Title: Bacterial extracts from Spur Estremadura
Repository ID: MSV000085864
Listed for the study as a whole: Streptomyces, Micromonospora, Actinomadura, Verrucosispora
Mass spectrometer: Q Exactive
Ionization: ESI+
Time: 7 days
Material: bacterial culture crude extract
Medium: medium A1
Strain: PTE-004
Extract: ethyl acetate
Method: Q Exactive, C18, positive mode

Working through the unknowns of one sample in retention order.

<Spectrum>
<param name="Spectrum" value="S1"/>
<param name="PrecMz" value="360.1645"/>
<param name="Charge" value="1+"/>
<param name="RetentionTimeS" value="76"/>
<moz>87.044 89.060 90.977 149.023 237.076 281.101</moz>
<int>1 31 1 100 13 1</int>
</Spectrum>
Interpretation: [M+NH4]+ of C16H22O8; a weak lead is bis[2-(2-hydroxyethoxy)ethyl] benzene-1,2-dicarboxylate, O=C(OCCOCCO)c1ccccc1C(=O)OCCOCCO or something close to it. Likely class: Benzene and substituted derivatives.
Fragment ions: 89.060: C4H9O2+ | 149.023: C8H5O3+
Possible structures for C16H22O8 [M+NH4]+ (probability): bis[2-(2-hydroxyethoxy)ethyl] benzene-1,2-dicarboxylate, O=C(OCCOCCO)c1ccccc1C(=O)OCCOCCO (27%) | none of these (73%)

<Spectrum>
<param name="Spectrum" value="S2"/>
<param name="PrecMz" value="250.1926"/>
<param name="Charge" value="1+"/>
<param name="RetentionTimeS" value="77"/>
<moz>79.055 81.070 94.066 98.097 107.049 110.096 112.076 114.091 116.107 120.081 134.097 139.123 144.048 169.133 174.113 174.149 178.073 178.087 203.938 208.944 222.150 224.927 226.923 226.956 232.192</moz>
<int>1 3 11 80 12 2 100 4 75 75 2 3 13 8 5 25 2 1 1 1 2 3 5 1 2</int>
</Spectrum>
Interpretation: Fragments with one fitting formula: 120.081 C8H10N+, 98.097 C6H12N+, 94.066 C6H8N+. No confident formula. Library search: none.

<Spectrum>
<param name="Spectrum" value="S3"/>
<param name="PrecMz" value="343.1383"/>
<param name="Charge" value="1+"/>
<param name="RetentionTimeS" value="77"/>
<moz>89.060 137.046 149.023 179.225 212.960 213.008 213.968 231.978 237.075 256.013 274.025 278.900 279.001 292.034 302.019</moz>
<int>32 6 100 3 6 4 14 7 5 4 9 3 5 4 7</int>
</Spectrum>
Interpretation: Ion C16H23O8+, likely [M+H]+ of C16H22O8; structure open. Likely class: Benzene and substituted derivatives.
Fragment ions: 89.060: C4H9O2+ | 149.023: C8H5O3+ | 237.075: C12H13O5+
Possible structures for C16H22O8 [M+H]+ (probability): bis[2-(2-hydroxyethoxy)ethyl] benzene-1,2-dicarboxylate, O=C(OCCOCCO)c1ccccc1C(=O)OCCOCCO (51%) | none of these (49%)

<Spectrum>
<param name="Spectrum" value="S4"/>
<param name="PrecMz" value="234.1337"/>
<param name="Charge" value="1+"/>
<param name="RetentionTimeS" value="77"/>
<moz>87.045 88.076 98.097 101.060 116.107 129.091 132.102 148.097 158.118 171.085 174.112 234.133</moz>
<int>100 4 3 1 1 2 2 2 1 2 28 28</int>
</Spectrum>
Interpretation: [M+H]+ of C10H19NO5; best candidate, uncertain: 2-[2-acetyloxyethyl(2-hydroxyethyl)amino]ethyl acetate, CC(=O)OCCN(CCO)CCOC(C)=O. Likely class: Carboxylic acids and derivatives.
Fragment ions: 87.045: C4H7O2+ | 174.112: C8H16NO3+ | 234.133: C10H20NO5+ (precursor)
Possible structures for C10H19NO5 [M+H]+ (probability): 2-[2-acetyloxyethyl(2-hydroxyethyl)amino]ethyl acetate, CC(=O)OCCN(CCO)CCOC(C)=O (64%) | none of these (36%)

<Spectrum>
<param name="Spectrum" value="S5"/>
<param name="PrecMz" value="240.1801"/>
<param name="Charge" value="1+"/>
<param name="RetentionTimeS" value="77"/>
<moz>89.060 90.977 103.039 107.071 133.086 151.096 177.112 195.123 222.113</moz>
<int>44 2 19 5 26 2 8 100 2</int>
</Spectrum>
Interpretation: [M+NH4]+ of C10H22O5, probably 3,6,9,12-Tetraoxatetradecan-1-ol, CCOCCOCCOCCOCCO. Likely class: Organooxygen compounds.
Fragment ions: 89.060: C4H9O2+ | 103.039: C4H7O3+ | 107.071: C4H11O3+ from *OCCOCCO | 177.112: C8H17O4+ | 195.123: C8H19O5+
Possible structures for C10H22O5 [M+NH4]+ (probability): 3,6,9,12-Tetraoxatetradecan-1-ol, CCOCCOCCOCCOCCO (72%) | none of these (28%)

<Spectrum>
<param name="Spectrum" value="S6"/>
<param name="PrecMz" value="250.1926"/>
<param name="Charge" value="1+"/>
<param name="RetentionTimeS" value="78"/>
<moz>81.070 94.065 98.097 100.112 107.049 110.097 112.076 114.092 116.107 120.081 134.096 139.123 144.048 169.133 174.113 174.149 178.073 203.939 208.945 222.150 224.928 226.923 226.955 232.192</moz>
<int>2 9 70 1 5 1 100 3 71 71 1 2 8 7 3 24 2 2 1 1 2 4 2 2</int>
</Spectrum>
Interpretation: Fragments with one fitting formula: 120.081 C8H10N+, 98.097 C6H12N+, 94.065 C6H8N+. No confident formula. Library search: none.

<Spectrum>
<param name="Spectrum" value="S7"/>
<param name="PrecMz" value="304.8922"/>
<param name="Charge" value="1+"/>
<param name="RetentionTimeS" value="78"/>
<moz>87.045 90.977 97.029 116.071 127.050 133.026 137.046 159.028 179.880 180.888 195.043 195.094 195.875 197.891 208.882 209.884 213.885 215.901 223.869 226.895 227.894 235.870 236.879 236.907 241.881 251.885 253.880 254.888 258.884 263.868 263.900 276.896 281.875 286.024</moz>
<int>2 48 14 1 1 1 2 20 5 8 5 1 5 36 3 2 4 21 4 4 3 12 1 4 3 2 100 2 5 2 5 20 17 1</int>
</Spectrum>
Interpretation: Likely inorganic or metal-containing ion.

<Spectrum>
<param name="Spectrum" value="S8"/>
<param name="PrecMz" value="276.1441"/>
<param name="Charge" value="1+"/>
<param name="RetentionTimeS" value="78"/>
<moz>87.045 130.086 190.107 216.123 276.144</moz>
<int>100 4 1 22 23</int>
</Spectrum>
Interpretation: [M+H]+ of C12H21NO6, probably 2-[bis(2-acetyloxyethyl)amino]ethyl acetate, CC(=O)OCCN(CCOC(C)=O)CCOC(C)=O. Likely class: Carboxylic acids and derivatives.
Fragment ions: 87.045: C4H7O2+ from *CCOC(C)=O | 216.123: C10H18NO4+ from *CCN(CCOC(C)=O)CCOC(C)=O | 276.144: C12H22NO6+ (precursor)
Possible structures for C12H21NO6 [M+H]+ (probability): 2-[bis(2-acetyloxyethyl)amino]ethyl acetate, CC(=O)OCCN(CCOC(C)=O)CCOC(C)=O (76%) | none of these (24%)

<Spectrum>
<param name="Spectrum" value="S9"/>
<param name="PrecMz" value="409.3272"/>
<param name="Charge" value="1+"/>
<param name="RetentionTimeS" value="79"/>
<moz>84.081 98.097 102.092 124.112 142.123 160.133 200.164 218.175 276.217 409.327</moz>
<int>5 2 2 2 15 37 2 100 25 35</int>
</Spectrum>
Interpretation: Ion C20H45N2O6+, likely [M+H]+ of C20H44N2O6; structure open.
Fragment ions: 84.081: C5H10N+ | 142.123: C8H16NO+ | 160.133: C8H18NO2+ | 218.175: C11H24NO3+ | 276.217: C14H30NO4+ | 409.327: C20H45N2O6+ (precursor)
Possible structures for C20H44N2O6 [M+H]+ (probability): CC(O)COC(C)CN(CCN(CC(C)O)CC(C)OCC(C)O)CC(C)O (in silico) (10%) | none of these (90%)

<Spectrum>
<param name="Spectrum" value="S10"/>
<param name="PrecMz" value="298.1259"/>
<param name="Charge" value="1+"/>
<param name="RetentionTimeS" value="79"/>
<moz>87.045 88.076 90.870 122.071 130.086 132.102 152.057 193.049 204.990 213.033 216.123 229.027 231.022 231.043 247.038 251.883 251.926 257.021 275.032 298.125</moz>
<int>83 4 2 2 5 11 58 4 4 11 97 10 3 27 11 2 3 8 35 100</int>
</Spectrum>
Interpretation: [M+Na]+ of C12H21NO6, probably 2-[bis(2-acetyloxyethyl)amino]ethyl acetate, CC(=O)OCCN(CCOC(C)=O)CCOC(C)=O.
Fragment ions: 87.045: C4H7O2+ from *CCOC(C)=O | 130.086: C6H12NO2+ | 132.102: C6H14NO2+ | 152.057: C4H10NO5+ | 193.049: C10H9O4+ | 216.123: C10H18NO4+ from *CCN(CCOC(C)=O)CCOC(C)=O | 298.125: C12H21NNaO6+ (precursor)
Possible structures for C12H21NO6 [M+Na]+ (probability): 2-[bis(2-acetyloxyethyl)amino]ethyl acetate, CC(=O)OCCN(CCOC(C)=O)CCOC(C)=O (74%) | none of these (26%)

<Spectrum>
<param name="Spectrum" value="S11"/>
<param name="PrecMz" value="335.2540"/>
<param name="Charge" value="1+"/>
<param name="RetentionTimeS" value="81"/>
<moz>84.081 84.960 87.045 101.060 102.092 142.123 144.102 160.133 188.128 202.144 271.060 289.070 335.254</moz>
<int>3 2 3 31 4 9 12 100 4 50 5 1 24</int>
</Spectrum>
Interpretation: Ion C16H35N2O5+, likely [M+H]+ of C16H34N2O5; structure open.
Fragment ions: 101.060: C5H9O2+ | 142.123: C8H16NO+ | 144.102: C7H14NO2+ | 160.133: C8H18NO2+ | 188.128: C9H18NO3+ | 202.144: C10H20NO3+ | 335.254: C16H35N2O5+ (precursor)
Possible structures for C16H34N2O5 [M+H]+ (probability): CC(=O)OC(C)CN(CCN(CC(C)O)CC(C)O)CC(C)O (in silico) (15%) | none of these (85%)

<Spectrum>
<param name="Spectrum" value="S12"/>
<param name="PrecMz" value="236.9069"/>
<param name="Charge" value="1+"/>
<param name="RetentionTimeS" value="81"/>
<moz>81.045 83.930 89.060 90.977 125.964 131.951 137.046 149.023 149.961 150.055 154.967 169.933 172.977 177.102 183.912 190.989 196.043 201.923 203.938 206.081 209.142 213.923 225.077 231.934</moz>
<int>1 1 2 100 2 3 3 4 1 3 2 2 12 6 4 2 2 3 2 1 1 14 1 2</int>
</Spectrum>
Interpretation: Likely inorganic or metal-containing ion.

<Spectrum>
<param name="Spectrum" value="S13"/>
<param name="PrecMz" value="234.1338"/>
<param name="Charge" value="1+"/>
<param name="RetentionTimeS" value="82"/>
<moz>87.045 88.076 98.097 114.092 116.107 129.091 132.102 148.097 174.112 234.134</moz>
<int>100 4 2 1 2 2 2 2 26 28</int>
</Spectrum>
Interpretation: [M+H]+ of C10H19NO5; best candidate, uncertain: 2-[2-acetyloxyethyl(2-hydroxyethyl)amino]ethyl acetate, CC(=O)OCCN(CCO)CCOC(C)=O. Likely class: Carboxylic acids and derivatives.
Fragment ions: 87.045: C4H7O2+ | 174.112: C8H16NO3+ | 234.134: C10H20NO5+ (precursor)
Possible structures for C10H19NO5 [M+H]+ (probability): 2-[2-acetyloxyethyl(2-hydroxyethyl)amino]ethyl acetate, CC(=O)OCCN(CCO)CCOC(C)=O (64%) | none of these (36%)

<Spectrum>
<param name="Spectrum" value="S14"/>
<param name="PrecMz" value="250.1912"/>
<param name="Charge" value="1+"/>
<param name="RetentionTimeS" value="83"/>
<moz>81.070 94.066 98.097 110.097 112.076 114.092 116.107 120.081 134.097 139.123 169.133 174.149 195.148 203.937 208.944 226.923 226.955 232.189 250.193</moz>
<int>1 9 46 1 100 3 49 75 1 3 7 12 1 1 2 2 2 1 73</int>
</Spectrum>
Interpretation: Ion formula C14H24N3O+; adduct and structure open. A better scan would help confirm this.
Fragment ions: 94.066: C6H8N+ | 98.097: C6H12N+ | 112.076: C6H10NO+ | 116.107: C6H14NO+ | 120.081: C8H10N+ | 169.133: C9H17N2O+ | 250.193: C14H24N3O+ (precursor)

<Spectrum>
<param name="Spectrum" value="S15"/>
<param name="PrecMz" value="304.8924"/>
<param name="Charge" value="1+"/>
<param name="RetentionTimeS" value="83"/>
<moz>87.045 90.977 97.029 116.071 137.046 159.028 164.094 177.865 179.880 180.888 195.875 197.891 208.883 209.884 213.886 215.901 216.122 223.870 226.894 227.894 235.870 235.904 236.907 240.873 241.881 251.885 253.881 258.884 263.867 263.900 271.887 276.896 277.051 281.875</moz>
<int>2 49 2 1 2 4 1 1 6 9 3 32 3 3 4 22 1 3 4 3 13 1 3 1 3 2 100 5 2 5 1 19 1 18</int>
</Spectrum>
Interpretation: Likely inorganic or metal-containing ion.

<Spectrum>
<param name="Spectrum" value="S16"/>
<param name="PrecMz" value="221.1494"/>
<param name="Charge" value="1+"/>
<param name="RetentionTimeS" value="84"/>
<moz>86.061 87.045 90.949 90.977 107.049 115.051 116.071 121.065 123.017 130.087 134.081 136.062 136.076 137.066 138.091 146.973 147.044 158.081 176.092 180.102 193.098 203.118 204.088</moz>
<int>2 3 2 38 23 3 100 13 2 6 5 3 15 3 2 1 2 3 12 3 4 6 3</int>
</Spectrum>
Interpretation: Ion formula probably C9H21N2O4+. Likely class: Carboxylic acids and derivatives.
Fragment ions: 107.049: C7H7O+ | 116.071: C5H10NO2+ | 121.065: C8H9O+ | 130.087: C6H12NO2+ | 134.081: C5H12NO3+ | 136.076: C8H10NO+ | 176.092: C7H14NO4+
